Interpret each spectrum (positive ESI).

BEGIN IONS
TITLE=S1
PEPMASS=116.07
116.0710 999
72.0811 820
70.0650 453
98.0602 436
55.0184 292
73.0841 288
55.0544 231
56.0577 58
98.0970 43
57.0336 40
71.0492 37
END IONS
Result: By mass alone: 98.0602 C5H8NO+, 72.0811 C4H10N+, 70.0650 C4H8N+, 55.0544 C4H7+, 55.0184 C3H3O+. Formula: undetermined. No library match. Retention 450 s.

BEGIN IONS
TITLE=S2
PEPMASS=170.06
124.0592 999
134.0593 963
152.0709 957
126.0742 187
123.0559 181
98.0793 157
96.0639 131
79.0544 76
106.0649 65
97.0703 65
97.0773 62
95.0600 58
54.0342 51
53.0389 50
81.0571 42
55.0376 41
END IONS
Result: By mass alone: 106.0649 C7H8N+, 95.0600 C5H7N2+, 54.0342 C3H4N+. Formula: undetermined. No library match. Retention 450 s.

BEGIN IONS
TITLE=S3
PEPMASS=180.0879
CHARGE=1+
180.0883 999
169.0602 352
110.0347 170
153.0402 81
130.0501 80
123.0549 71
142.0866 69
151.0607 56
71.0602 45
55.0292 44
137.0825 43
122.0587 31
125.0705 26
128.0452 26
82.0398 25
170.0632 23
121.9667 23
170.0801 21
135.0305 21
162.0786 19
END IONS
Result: By mass alone: 142.0866 C7H12NO2+, 137.0825 C6H9N4+, 135.0305 C5H3N4O+, 110.0347 C4H4N3O+, 82.0398 C3H4N3+, 71.0602 C3H7N2+, 55.0292 C2H3N2+. Formula: undetermined. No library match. Retention 451 s.

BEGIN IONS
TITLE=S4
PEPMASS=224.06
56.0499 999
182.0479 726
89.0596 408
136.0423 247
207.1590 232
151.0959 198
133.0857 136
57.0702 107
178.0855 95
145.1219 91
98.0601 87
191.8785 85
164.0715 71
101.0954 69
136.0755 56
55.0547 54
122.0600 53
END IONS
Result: By mass alone: 136.0755 C8H10NO+, 133.0857 C6H13O3+, 122.0600 C7H8NO+, 98.0601 C5H8NO+, 89.0596 C4H9O2+, 57.0702 C4H9+, 56.0499 C3H6N+, 55.0547 C4H7+. Formula: undetermined. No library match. Retention 452 s.

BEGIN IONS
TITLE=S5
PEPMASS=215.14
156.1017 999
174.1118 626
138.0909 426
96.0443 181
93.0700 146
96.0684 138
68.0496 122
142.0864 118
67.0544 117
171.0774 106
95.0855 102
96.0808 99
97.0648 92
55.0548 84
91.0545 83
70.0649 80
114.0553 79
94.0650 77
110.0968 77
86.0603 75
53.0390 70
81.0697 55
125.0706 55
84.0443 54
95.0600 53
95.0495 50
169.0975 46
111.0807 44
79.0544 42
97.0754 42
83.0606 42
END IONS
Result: By mass alone: 156.1017 C8H14NO2+, 142.0864 C7H12NO2+, 114.0553 C5H8NO2+, 110.0968 C7H12N+, 97.0648 C6H9O+, 96.0808 C6H10N+, 96.0443 C5H6NO+, 95.0855 C7H11+, 95.0600 C5H7N2+, 95.0495 C6H7O+, 94.0650 C6H8N+, 93.0700 C7H9+, 91.0545 C7H7+, 86.0603 C4H8NO+, 84.0443 C4H6NO+, 81.0697 C6H9+, 70.0649 C4H8N+, 68.0496 C4H6N+, 67.0544 C5H7+, 55.0548 C4H7+, 53.0390 C4H5+. Formula: undetermined. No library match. Retention 452 s.

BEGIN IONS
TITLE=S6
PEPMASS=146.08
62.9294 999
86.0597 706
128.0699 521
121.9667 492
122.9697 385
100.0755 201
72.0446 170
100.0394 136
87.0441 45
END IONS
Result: By mass alone: 100.0755 C5H10NO+, 100.0394 C4H6NO2+, 86.0597 C4H8NO+, 72.0446 C3H6NO+. Formula: undetermined. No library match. Retention 452 s.

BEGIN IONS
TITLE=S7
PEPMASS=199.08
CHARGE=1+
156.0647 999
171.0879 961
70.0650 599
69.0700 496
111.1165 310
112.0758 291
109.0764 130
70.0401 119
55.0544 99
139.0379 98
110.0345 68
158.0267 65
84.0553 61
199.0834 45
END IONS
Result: By mass alone: 111.1165 C8H15+, 84.0553 C3H6N3+, 70.0401 C2H4N3+, 69.0700 C5H9+, 55.0544 C4H7+. Formula: undetermined. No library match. Retention 452 s.

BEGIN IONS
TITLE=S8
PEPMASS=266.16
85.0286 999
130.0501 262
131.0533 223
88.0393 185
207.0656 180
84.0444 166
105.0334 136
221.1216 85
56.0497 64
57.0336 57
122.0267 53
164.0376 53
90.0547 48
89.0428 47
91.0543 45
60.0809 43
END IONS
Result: By mass alone: 88.0393 C3H6NO2+, 57.0336 C3H5O+, 56.0497 C3H6N+. Formula: undetermined. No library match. Retention 453 s.

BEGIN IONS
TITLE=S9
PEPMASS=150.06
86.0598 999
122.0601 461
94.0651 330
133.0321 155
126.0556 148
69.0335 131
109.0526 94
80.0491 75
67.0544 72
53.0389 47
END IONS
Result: By mass alone: 86.0598 C4H8NO+. Formula: undetermined. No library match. Retention 453 s.

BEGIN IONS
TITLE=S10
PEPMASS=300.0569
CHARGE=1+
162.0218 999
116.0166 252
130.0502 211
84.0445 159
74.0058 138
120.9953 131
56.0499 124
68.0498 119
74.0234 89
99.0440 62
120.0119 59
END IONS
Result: By mass alone: 99.0440 C5H7O2+, 84.0445 C4H6NO+, 74.0234 C2H4NO2+, 68.0498 C4H6N+, 56.0499 C3H6N+. Formula: undetermined. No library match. Retention 454 s.

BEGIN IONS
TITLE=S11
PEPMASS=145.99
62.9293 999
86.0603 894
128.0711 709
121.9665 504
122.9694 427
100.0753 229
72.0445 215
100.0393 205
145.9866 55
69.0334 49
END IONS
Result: Reads as inorganic or metal-containing ion. Retention 454 s.

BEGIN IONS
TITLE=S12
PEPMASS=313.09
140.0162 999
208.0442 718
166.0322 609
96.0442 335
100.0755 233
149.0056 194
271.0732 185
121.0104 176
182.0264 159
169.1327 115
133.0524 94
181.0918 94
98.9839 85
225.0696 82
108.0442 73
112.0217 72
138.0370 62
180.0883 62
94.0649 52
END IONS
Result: By mass alone: 108.0442 C6H6NO+, 100.0755 C5H10NO+, 96.0442 C5H6NO+, 94.0649 C6H8N+. Formula: undetermined. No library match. Retention 454 s.

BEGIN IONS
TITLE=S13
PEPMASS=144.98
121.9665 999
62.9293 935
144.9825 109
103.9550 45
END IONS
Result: Reads as inorganic or metal-containing ion. Retention 455 s.

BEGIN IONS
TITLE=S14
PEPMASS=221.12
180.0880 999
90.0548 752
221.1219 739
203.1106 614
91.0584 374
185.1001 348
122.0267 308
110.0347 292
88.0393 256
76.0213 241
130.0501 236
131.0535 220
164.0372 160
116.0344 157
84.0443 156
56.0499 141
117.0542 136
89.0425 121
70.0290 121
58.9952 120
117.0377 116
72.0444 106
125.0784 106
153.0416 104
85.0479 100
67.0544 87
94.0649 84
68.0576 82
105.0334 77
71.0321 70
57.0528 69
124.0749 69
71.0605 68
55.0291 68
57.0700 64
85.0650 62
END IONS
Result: By mass alone: 117.0542 C5H9O3+, 85.0650 C5H9O+, 57.0700 C4H9+. Formula: undetermined. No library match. Retention 455 s.

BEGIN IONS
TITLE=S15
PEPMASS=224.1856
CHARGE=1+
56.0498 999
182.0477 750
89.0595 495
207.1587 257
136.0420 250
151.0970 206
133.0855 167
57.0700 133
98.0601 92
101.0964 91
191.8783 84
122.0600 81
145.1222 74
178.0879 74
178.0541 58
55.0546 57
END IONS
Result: By mass alone: 151.0970 C6H15O4+. Formula: undetermined. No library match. Retention 455 s.

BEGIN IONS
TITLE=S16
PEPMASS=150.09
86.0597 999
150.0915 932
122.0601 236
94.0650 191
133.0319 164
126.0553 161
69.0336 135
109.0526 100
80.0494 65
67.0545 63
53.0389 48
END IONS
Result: By mass alone: 122.0601 C7H8NO+, 94.0650 C6H8N+, 86.0597 C4H8NO+, 80.0494 C5H6N+, 69.0336 C4H5O+, 67.0545 C5H7+. Formula: undetermined. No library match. Retention 456 s.

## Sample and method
Species: Homo sapiens
Mass spectrometer: Q Exactive
Sample: method: pHILIC, Q Exactive, positive mode MS/MS; material: urine; smoking: NonSmoker; extract: chloroform/methanol/water (1:3:1); clinical group: resistant hypertension patients
Project: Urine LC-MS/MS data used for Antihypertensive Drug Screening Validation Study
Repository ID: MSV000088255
